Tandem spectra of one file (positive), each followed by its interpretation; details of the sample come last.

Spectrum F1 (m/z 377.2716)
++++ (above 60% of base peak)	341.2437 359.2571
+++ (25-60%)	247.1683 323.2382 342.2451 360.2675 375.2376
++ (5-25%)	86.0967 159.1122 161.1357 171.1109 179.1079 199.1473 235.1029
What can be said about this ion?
Neutral losses: 3 H2O to 323.2382. Fragments with one fitting formula: 86.0967 C5H12N+. Commonly read as 86.0967 (leucine or isoleucine immonium), though other structures fit. No confident formula. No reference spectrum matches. Retention 4.2 min.

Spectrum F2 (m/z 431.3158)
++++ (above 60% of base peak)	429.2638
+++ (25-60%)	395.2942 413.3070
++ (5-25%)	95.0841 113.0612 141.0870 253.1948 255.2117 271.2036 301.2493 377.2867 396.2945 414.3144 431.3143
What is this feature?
Composition C27H43O4+; not identified further. Estimated probability 0.97. Retention 4.2 min.
Peak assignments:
431.3143 precursor
413.3070 C27H41O3+ (loss of H2O)
395.2942 C27H39O2+ (loss of 2 H2O)
377.2867 C27H37O+ (loss of 3 H2O)
271.2036 C19H27O+ (loss of C8H16O3)
255.2117 C19H27+ (loss of C8H16O4)
253.1948 C19H25+ (loss of C8H18O4)

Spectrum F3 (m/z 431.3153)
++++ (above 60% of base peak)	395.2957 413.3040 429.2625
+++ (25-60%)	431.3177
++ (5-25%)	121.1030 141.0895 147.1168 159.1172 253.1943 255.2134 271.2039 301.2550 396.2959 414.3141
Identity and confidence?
Composition C27H43O4+; not identified further. Estimated probability 0.98. Retention 4.2 min.
Peak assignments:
431.3177 precursor
413.3040 C27H41O3+ (loss of H2O)
395.2957 C27H39O2+ (loss of 2 H2O)
301.2550 C21H33O+ (loss of C6H10O3)
271.2039 C19H27O+ (loss of C8H16O3)
253.1943 C19H25+ (loss of C8H18O4)
159.1172 C12H15+
147.1168 C11H15+

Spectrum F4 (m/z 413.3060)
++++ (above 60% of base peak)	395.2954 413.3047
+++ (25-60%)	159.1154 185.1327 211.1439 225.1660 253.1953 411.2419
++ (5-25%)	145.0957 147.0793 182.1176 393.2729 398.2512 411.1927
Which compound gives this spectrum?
Ion C27H41O3+, likely [M+H]+ of C27H40O3; structure open. Retention 4.2 min.

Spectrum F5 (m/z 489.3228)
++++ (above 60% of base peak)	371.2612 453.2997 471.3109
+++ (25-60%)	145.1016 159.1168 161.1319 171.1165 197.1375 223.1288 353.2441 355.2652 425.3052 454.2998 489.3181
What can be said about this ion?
Neutral losses: H2O to 471.3109, 2 H2O to 453.2997, CH2O2 + H2O to 425.3052. Fragments with one fitting formula: 159.1168 C12H15+, 145.1016 C11H13+. No confident formula. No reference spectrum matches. Retention 4.2 min.

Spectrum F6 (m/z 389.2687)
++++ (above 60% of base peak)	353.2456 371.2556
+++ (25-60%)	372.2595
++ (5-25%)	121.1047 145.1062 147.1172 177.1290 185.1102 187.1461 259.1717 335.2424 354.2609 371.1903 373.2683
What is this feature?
Ion C24H37O4+, likely [M+H]+ of C24H36O4; structure open. Class: Steroids and steroid derivatives. Estimated probability 0.90. Retention 4.2 min.
Chance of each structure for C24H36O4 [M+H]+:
3,12-Diketocholanic acid, CC(CCC(=O)O)C1CCC2C3CCC4CC(=O)CCC4(C)C3CC(=O)C12C (8%)
3beta-Hydroxy-11-oxo-5beta-chol-8-en-24-oic Acid, CC(CCC(=O)O)C1CCC2C3=C(C(=O)CC21C)C1(C)CCC(O)CC1CC3 (8%)
3alpha-Hydroxy-15-oxo-5beta-chol-8-en-24-oic Acid, CC(CCC(=O)O)C1CC(=O)C2C3=C(CCC21C)C1(C)CCC(O)CC1CC3 (5%)
7alpha-hydroxy-3-oxochol-4-en-24-oate, CC(CCC(=O)O)C1CCC2C3C(O)CC4=CC(=O)CCC4(C)C3CCC12C (4%)
7,12-Dioxo-5beta-cholan-24-oic acid, CC(CCC(=O)O)C1CCC2C3C(=O)CC4CCCCC4(C)C3CC(=O)C12C (4%)
not listed (71%)
Peak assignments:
371.2556 C24H35O3+ (loss of H2O)
353.2456 C24H33O2+ (loss of 2 H2O)
259.1717 C17H23O2+ (loss of C7H14O2)
177.1290 C12H17O+
147.1172 C11H15+

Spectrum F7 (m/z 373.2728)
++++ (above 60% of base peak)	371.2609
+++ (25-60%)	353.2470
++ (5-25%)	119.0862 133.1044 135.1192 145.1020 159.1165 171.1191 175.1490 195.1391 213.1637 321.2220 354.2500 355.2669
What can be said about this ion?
Best ion formula, uncertain: C24H37O3+. Retention 4.3 min.

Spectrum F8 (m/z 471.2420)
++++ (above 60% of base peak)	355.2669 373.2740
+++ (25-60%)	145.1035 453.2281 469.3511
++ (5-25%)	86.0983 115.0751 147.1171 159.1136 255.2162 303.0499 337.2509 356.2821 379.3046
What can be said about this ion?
Fragments with one fitting formula: 147.1171 C11H15+. No confident formula. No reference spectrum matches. Retention 4.3 min.

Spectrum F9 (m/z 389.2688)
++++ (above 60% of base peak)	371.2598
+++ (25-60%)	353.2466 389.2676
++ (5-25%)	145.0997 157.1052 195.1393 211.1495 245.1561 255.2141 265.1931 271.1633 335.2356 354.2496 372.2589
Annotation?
Ion C24H37O4+, likely [M+H]+ of C24H36O4; structure open. A better scan would help confirm this. Estimated probability 0.73. Retention 4.3 min.
Chance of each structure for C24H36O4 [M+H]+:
3,12-Diketocholanic acid, CC(CCC(=O)O)C1CCC2C3CCC4CC(=O)CCC4(C)C3CC(=O)C12C (22%)
3,11-Dioxo-5beta-cholan-24-oic Acid, CC(CCC(=O)O)C1CCC2C3CCC4CC(=O)CCC4(C)C3C(=O)CC12C (4%)
3beta-Hydroxy-7-oxochol-5-en-24-oic Acid, CC(CCC(=O)O)C1CCC2C3C(=O)C=C4CC(O)CCC4(C)C3CCC12C (4%)
not listed (70%)
Peak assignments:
389.2676 precursor
371.2598 C24H35O3+ (loss of H2O)
353.2466 C24H33O2+ (loss of 2 H2O)
335.2356 C24H31O+ (loss of 3 H2O)
211.1495 C16H19+ (loss of C8H18O4)
195.1393 C12H19O2+ (loss of C12H18O2)

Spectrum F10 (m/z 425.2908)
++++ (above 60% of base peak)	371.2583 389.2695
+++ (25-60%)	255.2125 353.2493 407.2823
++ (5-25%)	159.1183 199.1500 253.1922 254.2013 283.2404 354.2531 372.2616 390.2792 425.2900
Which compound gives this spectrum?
Ion C24H41O6+, likely [M+H]+ of C24H40O6; structure open. Class: Steroids and steroid derivatives. Estimated probability 0.87. Retention 4.3 min.
Peak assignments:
425.2900 precursor
407.2823 C24H39O5+ (loss of H2O)
389.2695 C24H37O4+ (loss of 2 H2O)
371.2583 C24H35O3+ (loss of 3 H2O)
353.2493 C24H33O2+ (loss of H8O4)
283.2404 C21H31+ (loss of C3H10O6)
199.1500 C15H19+
159.1183 C12H15+

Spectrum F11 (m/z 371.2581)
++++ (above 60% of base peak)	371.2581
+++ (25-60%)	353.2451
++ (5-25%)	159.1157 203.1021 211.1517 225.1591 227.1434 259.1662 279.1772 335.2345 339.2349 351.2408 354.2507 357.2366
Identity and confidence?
Composition C24H35O3+; not identified further. Retention 4.3 min.

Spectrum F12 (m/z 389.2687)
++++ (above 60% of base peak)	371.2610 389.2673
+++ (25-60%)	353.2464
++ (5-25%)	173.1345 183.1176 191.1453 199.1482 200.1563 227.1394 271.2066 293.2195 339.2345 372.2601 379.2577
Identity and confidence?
Composition C24H37O4+; not identified further. Possibly formed in the source. Retention 4.3 min.

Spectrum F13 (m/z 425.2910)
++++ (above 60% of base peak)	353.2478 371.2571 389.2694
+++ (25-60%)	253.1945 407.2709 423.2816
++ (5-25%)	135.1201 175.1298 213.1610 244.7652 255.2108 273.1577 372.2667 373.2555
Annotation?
Composition C24H41O6+; not identified further. Much of the strong signal is not assigned to this ion. Retention 4.3 min.

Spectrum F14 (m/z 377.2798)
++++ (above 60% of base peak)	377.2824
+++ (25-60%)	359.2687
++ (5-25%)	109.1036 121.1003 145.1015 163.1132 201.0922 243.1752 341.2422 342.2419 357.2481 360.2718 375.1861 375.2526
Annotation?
Best ion formula, uncertain: C22H37N2O3+. Retention 4.3 min.

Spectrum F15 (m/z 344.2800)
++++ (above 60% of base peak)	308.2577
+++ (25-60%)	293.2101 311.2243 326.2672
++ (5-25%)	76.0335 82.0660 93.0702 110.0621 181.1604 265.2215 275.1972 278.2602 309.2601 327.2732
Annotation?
Composition C19H38NO4+; not identified further. Retention 4.3 min.

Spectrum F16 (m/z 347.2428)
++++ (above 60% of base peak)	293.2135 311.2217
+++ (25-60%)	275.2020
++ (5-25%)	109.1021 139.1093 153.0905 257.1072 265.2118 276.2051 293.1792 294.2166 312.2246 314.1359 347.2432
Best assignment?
Ion C18H35O6+, likely [M+H]+ of C18H34O6; structure open. A better scan would help confirm this. Estimated probability 0.78. Retention 4.3 min.
Chance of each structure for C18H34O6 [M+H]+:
Phloionic acid, O=C(O)CCCCCCCC(O)C(O)CCCCCCCC(=O)O (31%)
CCCCCC(O)C(O)C1OC1C(O)CCCCCCCC(=O)O (4%)
not listed (65%)
Peak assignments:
347.2432 precursor
311.2217 C18H31O4+ (loss of 2 H2O)
293.2135 C18H29O3+ (loss of 3 H2O)
275.2020 C18H27O2+ (loss of H8O4)
153.0905 C9H13O2+ (loss of C9H22O4)
109.1021 C8H13+

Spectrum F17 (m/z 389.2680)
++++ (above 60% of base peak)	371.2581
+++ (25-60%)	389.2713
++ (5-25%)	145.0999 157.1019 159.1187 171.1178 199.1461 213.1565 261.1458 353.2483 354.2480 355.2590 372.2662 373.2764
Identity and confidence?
Best ion formula, uncertain: C24H37O4+. Estimated probability 0.84. Retention 4.3 min.
Peak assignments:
389.2713 precursor
371.2581 C24H35O3+ (loss of H2O)
353.2483 C24H33O2+ (loss of 2 H2O)
171.1178 C13H15+
157.1019 C12H13+

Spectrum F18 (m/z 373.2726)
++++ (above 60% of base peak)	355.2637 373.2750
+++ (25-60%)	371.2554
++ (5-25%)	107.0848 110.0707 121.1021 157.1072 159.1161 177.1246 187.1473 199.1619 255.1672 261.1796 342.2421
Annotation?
Best ion formula, uncertain: C24H37O3+. Class: Steroids and steroid derivatives. Estimated probability 0.88. Retention 4.4 min.
Peak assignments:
373.2750 precursor
355.2637 C24H35O2+ (loss of H2O)
187.1473 C14H19+ (loss of C10H18O3)
159.1161 C12H15+
121.1021 C9H13+
107.0848 C8H11+

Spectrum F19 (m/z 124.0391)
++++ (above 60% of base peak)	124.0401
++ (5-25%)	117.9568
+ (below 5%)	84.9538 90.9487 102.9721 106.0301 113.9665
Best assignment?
Ion C6H6NO2+, likely [M+H]+ of C6H5NO2; structure open. Retention 4.4 min.

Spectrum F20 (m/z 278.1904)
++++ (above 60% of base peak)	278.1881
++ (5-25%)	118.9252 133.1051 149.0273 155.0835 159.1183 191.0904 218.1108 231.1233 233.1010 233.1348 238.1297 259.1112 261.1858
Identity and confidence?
Composition C20H24N+; not identified further. Retention 4.4 min.

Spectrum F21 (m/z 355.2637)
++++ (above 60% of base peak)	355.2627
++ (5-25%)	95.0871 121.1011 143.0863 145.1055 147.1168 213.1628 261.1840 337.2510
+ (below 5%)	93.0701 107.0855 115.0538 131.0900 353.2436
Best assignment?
Best ion formula, uncertain: C24H35O2+. Retention 4.4 min.

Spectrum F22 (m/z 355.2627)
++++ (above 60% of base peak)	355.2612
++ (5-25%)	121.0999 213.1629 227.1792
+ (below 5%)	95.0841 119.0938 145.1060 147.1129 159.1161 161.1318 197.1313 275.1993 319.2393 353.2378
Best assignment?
Composition C24H35O2+; not identified further. Possibly formed in the source. Retention 4.4 min.

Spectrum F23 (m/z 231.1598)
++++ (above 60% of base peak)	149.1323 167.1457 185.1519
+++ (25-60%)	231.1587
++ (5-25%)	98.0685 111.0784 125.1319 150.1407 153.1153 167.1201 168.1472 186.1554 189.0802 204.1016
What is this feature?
Composition C12H23O4+; not identified further. A better scan would help confirm this. Retention 4.4 min.

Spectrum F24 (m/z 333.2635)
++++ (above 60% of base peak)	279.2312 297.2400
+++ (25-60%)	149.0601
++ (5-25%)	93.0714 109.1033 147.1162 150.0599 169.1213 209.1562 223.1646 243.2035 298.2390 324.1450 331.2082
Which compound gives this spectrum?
Ion C18H37O5+, likely [M+H]+ of C18H36O5; structure open. Retention 4.5 min.

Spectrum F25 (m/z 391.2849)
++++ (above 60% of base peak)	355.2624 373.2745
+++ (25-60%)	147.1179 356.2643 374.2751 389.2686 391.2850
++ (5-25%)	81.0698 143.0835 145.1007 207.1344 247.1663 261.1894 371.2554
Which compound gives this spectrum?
Tentatively cholic acid, CC(CCC(=O)O)C1CCC2C3C(O)CC4CC(O)CCC4(C)C3CC(O)C12C or a related isomer (C24H40O5, [M+H-H2O]+). Class: Steroids and steroid derivatives. Estimated probability 0.55. Retention 4.5 min.
Chance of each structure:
3beta-Hydroxy-11-oxo-5beta-cholan-24-oic Acid, CC(CCC(=O)O)C1CCC2C3CCC4CC(O)CCC4(C)C3C(=O)CC12C as [M+H]+ (6%)
cholic acid, CC(CCC(=O)O)C1CCC2C3C(O)CC4CC(O)CCC4(C)C3CC(O)C12C as [M+H-H2O]+ (4%)
3a,7k-chenodeoxy-cholic-acid, CC(CCC(=O)O)C1CCC2C3C(=O)CC4CC(O)CCC4(C)C3CCC12C as [M+H]+ (4%)
not listed (86%)
Peak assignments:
391.2850 precursor
373.2745 C24H37O3+ (loss of H2O)
355.2624 C24H35O2+ (loss of 2 H2O)
147.1179 C11H15+
145.1007 C11H13+
81.0698 C6H9+

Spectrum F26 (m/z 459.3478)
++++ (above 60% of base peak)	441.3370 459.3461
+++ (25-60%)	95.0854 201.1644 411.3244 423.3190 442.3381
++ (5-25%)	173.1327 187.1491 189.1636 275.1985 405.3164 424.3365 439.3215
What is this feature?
Ion C29H47O4+, likely [M+H]+ of C29H46O4; structure open. Estimated probability 0.84. Retention 4.5 min.
Chance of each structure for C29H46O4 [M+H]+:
CC(=O)C(C)CCC1=CC2=CCC3C4(C)CC(O)C(O)C(C)(CO)C4CCC3(C)C2(C)CC1 (6%)
CC12CCC3(CCC4(C)C(=CCC5C6(C)CC(O)C(O)C(C)(CO)C6CCC54C)C3OC1)C2 (3%)
CC1(C)CCC23C=CC4(OO2)C(C)(CCC2C5(C)CC(O)C(O)C(C)(C)C5CCC24C)C3C1 (3%)
not listed (88%)
Peak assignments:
459.3461 precursor
441.3370 C29H45O3+ (loss of H2O)
411.3244 C28H43O2+ (loss of CH4O2)
405.3164 C29H41O+ (loss of 3 H2O)
275.1985 C18H27O2+ (loss of C11H20O2)
201.1644 C15H21+
189.1636 C14H21+
187.1491 C14H19+
173.1327 C13H17+
95.0854 C7H11+

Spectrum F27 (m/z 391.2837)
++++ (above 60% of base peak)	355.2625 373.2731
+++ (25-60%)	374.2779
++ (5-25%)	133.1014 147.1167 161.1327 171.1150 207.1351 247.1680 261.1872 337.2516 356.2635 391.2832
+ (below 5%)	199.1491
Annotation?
Tentatively cholic acid, CC(CCC(=O)O)C1CCC2C3C(O)CC4CC(O)CCC4(C)C3CC(O)C12C or a related isomer (C24H40O5, [M+H-H2O]+). Class: Steroids and steroid derivatives. Estimated probability 0.58. Retention 4.5 min.
Chance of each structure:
3beta-Hydroxy-11-oxo-5beta-cholan-24-oic Acid, CC(CCC(=O)O)C1CCC2C3CCC4CC(O)CCC4(C)C3C(=O)CC12C as [M+H]+ (6%)
cholic acid, CC(CCC(=O)O)C1CCC2C3C(O)CC4CC(O)CCC4(C)C3CC(O)C12C as [M+H-H2O]+ (4%)
3a,7k-chenodeoxy-cholic-acid, CC(CCC(=O)O)C1CCC2C3C(=O)CC4CC(O)CCC4(C)C3CCC12C as [M+H]+ (4%)
not listed (86%)
Peak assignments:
391.2832 precursor
373.2731 C24H37O3+ (loss of H2O)
355.2625 C24H35O2+ (loss of 2 H2O)
337.2516 C24H33O+ (loss of 3 H2O)
261.1872 C17H25O2+ (loss of C7H14O2)
247.1680 C16H23O2+ (loss of C8H16O2)
199.1491 C15H19+ (loss of C9H20O4)
161.1327 C12H17+
147.1167 C11H15+
133.1014 C10H13+

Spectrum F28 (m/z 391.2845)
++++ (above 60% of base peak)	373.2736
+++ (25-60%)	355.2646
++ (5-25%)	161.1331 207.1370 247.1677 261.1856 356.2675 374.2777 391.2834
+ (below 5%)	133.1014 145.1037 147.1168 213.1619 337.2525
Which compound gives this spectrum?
Tentatively cholic acid, CC(CCC(=O)O)C1CCC2C3C(O)CC4CC(O)CCC4(C)C3CC(O)C12C or a related isomer (C24H40O5, [M+H-H2O]+). Class: Steroids and steroid derivatives. Estimated probability 0.59. Retention 4.5 min.
Chance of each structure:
3beta-Hydroxy-11-oxo-5beta-cholan-24-oic Acid, CC(CCC(=O)O)C1CCC2C3CCC4CC(O)CCC4(C)C3C(=O)CC12C as [M+H]+ (6%)
cholic acid, CC(CCC(=O)O)C1CCC2C3C(O)CC4CC(O)CCC4(C)C3CC(O)C12C as [M+H-H2O]+ (4%)
3a,7k-chenodeoxy-cholic-acid, CC(CCC(=O)O)C1CCC2C3C(=O)CC4CC(O)CCC4(C)C3CCC12C as [M+H]+ (4%)
not listed (86%)
Peak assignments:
391.2834 precursor
373.2736 C24H37O3+ (loss of H2O)
355.2646 C24H35O2+ (loss of 2 H2O)
261.1856 C17H25O2+ (loss of C7H14O2)
247.1677 C16H23O2+ (loss of C8H16O2)
207.1370 C13H19O2+ (loss of C11H20O2)
161.1331 C12H17+
133.1014 C10H13+

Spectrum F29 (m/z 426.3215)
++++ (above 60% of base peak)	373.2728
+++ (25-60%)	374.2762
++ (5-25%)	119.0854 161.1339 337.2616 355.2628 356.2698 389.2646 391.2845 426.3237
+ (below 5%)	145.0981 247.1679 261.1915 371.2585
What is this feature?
Likely cholic acid, CC(CCC(=O)O)C1CCC2C3C(O)CC4CC(O)CCC4(C)C3CC(O)C12C or a close isomer (C24H40O5, [M+NH4]+). Class: Steroids and steroid derivatives. Estimated probability 0.88. Retention 4.5 min.
Chance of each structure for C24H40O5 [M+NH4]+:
cholic acid, CC(CCC(=O)O)C1CCC2C3C(O)CC4CC(O)CCC4(C)C3CC(O)C12C (35%)
Muricholic acid, CC(CCC(=O)O)C1CCC2C3C(O)C(O)C4CC(O)CCC4(C)C3CCC12C (16%)
1,3,12-Trihydroxycholan-24-oic acid, CC(CCC(=O)O)C1CCC2C3CCC4CC(O)CC(O)C4(C)C3CC(O)C12C (5%)
avicholic acid, CC(CCC(=O)O)C1C(O)CC2C3C(O)CC4CC(O)CCC4(C)C3CCC21C (4%)
6a,12a-Dihydroxylithocholic acid, CC(CCC(=O)O)C1CCC2C3CC(O)C4CC(O)CCC4(C)C3CC(O)C12C (4%)
not listed (36%)
Peak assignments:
426.3237 precursor
391.2845 C24H39O4+ (loss of H2O + NH3)
373.2728 C24H37O3+ (loss of 2 H2O + NH3)
355.2628 C24H35O2+ (loss of H9NO3)
161.1339 C12H17+
119.0854 C9H11+

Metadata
Organism or sample type: Mus musculus
Acquired on: Bruker impact HD (Q-TOF)
Preparation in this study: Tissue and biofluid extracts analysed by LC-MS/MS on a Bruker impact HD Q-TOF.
Sample metadata: time: embryonic day 17.5; treatment: poly(I:C) (maternal immune stimulation)
Data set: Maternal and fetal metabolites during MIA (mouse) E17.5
